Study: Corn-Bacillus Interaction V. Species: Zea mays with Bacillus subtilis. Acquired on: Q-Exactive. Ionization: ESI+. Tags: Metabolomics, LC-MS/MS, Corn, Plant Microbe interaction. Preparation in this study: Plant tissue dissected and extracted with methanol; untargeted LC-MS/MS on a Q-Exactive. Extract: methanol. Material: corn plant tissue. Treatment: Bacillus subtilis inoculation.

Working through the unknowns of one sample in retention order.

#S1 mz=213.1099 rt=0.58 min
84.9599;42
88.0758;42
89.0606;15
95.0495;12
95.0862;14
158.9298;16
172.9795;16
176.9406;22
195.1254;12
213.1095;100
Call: Ion formula probably C9H18NaO4+. The call may need more than this one scan.

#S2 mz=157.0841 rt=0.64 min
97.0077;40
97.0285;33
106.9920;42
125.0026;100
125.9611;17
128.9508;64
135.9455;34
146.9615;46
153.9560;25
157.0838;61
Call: Ion formula probably C6H14NaO3+. The call may need more than this one scan. Much of the strong signal is not assigned to this ion.

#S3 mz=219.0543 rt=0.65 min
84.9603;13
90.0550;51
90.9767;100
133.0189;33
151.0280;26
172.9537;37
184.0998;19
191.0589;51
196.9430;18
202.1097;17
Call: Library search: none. No formula scored well. Losses from the precursor: CO to 191.0589. Fragments with one fitting formula: 90.0550 C3H8NO2+.

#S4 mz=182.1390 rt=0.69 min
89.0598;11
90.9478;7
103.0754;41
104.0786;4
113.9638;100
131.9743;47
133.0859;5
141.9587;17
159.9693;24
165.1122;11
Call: The ion is C7H20NO4+. Much of the strong signal is not assigned to this ion.

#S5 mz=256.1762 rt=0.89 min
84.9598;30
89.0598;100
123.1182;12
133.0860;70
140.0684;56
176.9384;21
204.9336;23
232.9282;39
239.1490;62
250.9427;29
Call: Likely pentaethylene glycol, OCCOCCOCCOCCOCCO (C10H22O6, [M+NH4]+).

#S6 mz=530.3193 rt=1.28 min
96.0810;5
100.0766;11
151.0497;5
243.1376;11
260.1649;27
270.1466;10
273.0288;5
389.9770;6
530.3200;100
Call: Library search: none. No formula scored well. Fragments with one fitting formula: 100.0766 C5H10NO+, 96.0810 C6H10N+.

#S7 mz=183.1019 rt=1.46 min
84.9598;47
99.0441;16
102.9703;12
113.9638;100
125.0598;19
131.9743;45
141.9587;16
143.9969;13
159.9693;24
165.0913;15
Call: Ion formula probably C10H15O3+. Much of the strong signal is not assigned to this ion.

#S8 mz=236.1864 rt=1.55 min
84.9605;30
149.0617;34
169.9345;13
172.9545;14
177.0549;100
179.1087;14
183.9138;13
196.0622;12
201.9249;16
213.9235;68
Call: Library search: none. No formula scored well.

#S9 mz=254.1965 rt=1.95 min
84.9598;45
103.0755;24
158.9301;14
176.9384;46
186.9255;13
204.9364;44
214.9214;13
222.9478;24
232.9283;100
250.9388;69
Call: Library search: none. No formula scored well.

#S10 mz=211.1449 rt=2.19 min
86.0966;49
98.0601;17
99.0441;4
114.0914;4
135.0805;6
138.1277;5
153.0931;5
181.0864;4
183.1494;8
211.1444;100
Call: C11H19N2O2+; most likely C11H18N2O2 as [M+H]+. No structure assigned. Class: Carboxylic acids and derivatives.
Assigned peaks: 86.0966 C5H12N+ | 98.0601 C5H8NO+ | 99.0441 C5H7O2+ | 114.0914 C6H12NO+ loss of C5H7NO | 135.0805 C9H11O+ loss of C2H8N2O | 138.1277 C9H16N+ loss of C2H3NO2 | 183.1494 C10H19N2O+ loss of CO | 211.1444 C11H19N2O2+ precursor

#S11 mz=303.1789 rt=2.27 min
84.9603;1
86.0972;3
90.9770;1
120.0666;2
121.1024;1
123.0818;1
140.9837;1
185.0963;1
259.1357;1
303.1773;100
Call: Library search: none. No formula scored well. Fragments with one fitting formula: 121.1024 C9H13+, 86.0972 C5H12N+. Often a marker: 86.0972 (leucine or isoleucine immonium); isomers are possible.

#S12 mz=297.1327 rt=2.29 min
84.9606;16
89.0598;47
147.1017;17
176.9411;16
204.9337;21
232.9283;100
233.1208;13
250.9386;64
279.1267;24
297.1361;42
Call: Likely inorganic or metal-containing ion.

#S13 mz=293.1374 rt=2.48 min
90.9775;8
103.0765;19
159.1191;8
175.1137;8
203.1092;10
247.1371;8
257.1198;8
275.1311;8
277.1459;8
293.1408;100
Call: Ion formula probably C16H21O5+. The call may need more than this one scan.

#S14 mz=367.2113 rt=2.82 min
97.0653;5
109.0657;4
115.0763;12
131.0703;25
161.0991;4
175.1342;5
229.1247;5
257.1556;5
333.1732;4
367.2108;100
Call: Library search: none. Ranked ion formulas (unconfirmed): C20H31O6+ (score 0.41, explains 61%). Fragments with one fitting formula: 115.0763 C6H11O2+, 109.0657 C7H9O+.

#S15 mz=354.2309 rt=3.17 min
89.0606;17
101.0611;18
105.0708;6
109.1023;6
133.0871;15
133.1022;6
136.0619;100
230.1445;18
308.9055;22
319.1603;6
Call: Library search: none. No formula scored well. Fragments with one fitting formula: 133.1022 C10H13+, 109.1023 C8H13+, 105.0708 C8H9+, 89.0606 C4H9O2+. Often a marker: 89.0606 (polyethylene glycol unit); isomers are possible.

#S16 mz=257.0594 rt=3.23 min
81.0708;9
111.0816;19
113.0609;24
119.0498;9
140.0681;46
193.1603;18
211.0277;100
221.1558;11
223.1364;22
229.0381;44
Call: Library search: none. No formula scored well. Fragments with one fitting formula: 113.0609 C6H9O2+, 111.0816 C7H11O+, 81.0708 C6H9+.

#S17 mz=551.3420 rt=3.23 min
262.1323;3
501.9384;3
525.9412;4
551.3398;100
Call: The ion is C25H52NaO11+. This ion alone may not settle the call.

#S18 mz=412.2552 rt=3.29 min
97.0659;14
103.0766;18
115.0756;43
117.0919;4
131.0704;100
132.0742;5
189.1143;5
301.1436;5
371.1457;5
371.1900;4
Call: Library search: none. Ranked ion formulas (unconfirmed): C18H38NO9+ (score 0.52, explains 75%). The first would be C18H34O9 as [M+NH4]+. Assuming C18H38NO9+: peaks explained: 131.0704 C6H11O3+, 117.0919 C6H13O2+, 115.0756 C6H11O2+, 103.0766 C5H11O2+, 97.0659 C6H9O+.

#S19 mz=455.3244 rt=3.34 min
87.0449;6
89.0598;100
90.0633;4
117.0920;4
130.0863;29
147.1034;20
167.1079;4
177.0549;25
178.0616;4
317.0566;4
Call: Ion formula probably C22H47O9+. This ion alone may not settle the call.
Assigned peaks: 87.0449 C4H7O2+ | 89.0598 C4H9O2+ | 117.0920 C6H13O2+ | 177.0549 C10H9O3+

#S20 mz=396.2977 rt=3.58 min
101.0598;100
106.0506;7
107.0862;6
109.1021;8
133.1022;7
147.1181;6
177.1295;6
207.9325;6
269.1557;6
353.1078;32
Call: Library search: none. No formula scored well. Fragments with one fitting formula: 133.1022 C10H13+, 109.1021 C8H13+, 107.0862 C8H11+, 106.0506 C3H8NO3+.

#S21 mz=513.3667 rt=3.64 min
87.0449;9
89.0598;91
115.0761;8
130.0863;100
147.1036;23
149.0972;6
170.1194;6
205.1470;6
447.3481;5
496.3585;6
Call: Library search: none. No formula scored well. Fragments with one fitting formula: 149.0972 C10H13O+, 115.0761 C6H11O2+, 89.0598 C4H9O2+, 87.0449 C4H7O2+. Often a marker: 89.0598 (polyethylene glycol unit); isomers are possible.

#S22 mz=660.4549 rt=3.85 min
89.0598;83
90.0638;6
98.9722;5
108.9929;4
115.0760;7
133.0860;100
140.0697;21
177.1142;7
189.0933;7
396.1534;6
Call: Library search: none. Ranked ion formulas (unconfirmed): C35H66NO8S+ (score 0.09, explains 83%). Fragments with one fitting formula: 115.0760 C6H11O2+, 89.0598 C4H9O2+. Often a marker: 89.0598 (polyethylene glycol unit); isomers are possible.

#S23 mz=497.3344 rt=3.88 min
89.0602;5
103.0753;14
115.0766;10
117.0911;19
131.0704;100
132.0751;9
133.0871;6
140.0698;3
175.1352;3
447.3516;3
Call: C24H49O10+; most likely C24H48O10 as [M+H]+. No structure assigned.
Chance of each structure for C24H48O10 [M+H]+: CC(O)COC(C)COC(C)COC(C)COC(C)COC(C)COC(C)COC(C)C(=O)O (in silico) (0.09) | CC(O)COC(C)COC(C)COC(C)C(=O)OC(C)COC(C)COC(C)COC(C)CO (0.06) | CC(O)COC(C)COC(C)COC(C)COC(C)COC(C)COC(C)COCCC(=O)O (0.04) | something else (0.81)
Assigned peaks: 89.0602 C4H9O2+ | 103.0753 C5H11O2+ | 115.0766 C6H11O2+ | 117.0911 C6H13O2+ | 131.0704 C6H11O3+ | 133.0871 C6H13O3+

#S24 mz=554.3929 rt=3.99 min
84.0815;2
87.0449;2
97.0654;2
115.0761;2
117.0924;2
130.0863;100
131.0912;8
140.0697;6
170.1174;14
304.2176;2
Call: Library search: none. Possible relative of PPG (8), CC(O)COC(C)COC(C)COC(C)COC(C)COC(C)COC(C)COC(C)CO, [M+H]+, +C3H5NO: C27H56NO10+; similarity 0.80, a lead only. No formula scored well.

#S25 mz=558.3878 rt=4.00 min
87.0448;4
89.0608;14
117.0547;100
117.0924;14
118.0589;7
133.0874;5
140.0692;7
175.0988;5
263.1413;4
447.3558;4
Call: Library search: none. No formula scored well. Fragments with one fitting formula: 117.0547 C5H9O3+, 89.0608 C4H9O2+.

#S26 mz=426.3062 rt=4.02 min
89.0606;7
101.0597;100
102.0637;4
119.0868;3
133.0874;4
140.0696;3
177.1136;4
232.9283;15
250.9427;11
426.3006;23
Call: C20H44NO8+; most likely C20H40O8 as [M+NH4]+. No structure assigned. Class: Carboxylic acids and derivatives.
Chance of each structure for C20H40O8 [M+NH4]+: CC(=O)OCC(C)OCC(C)OCC(C)OCC(C)OCC(C)OCC(C)O (in silico) (0.11) | CC(=O)OC(C)COC(C)COC(C)COC(C)COC(C)COC(C)CO (in silico) (0.03) | something else (0.86)
Assigned peaks: 89.0606 C4H9O2+ | 101.0597 C5H9O2+

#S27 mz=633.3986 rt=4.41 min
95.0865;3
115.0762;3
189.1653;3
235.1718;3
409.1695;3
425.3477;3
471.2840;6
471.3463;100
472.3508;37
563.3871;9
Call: Ion formula probably C36H57O9+.
Assigned peaks: 471.3463 C30H47O4+

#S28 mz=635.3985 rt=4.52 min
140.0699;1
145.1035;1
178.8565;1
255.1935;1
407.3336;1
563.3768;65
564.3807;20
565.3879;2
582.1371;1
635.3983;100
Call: C30H60NaO12+; most likely C30H60O12 as [M+Na]+. No structure assigned. This ion alone may not settle the call.

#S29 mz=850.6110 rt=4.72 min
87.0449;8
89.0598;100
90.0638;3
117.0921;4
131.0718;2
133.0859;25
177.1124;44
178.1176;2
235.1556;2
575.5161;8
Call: Ion formula probably C41H88NO16+.
Chance of each structure for C41H84O16 [M+NH4]+: CCCCCCCCCCCOCCOCCOCCOCCOCCOCCOCCOCCOCCOCCOCCOCCOCCOCCOCCO (0.48) | something else (0.52)
Assigned peaks: 87.0449 C4H7O2+ | 89.0598 C4H9O2+ | 133.0859 C6H13O3+ | 177.1124 C8H17O4+

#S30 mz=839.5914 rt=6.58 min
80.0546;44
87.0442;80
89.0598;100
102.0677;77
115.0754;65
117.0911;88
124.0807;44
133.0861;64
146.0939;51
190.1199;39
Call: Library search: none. No formula scored well. Fragments with one fitting formula: 89.0598 C4H9O2+, 87.0442 C4H7O2+. Often a marker: 89.0598 (polyethylene glycol unit); isomers are possible.

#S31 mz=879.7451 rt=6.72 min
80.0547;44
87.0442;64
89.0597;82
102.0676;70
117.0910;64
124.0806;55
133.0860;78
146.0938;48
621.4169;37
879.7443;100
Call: Ion formula probably C57H99O6+.
Assigned peaks: 87.0442 C4H7O2+ | 117.0910 C6H13O2+ | 879.7443 C57H99O6+ precursor
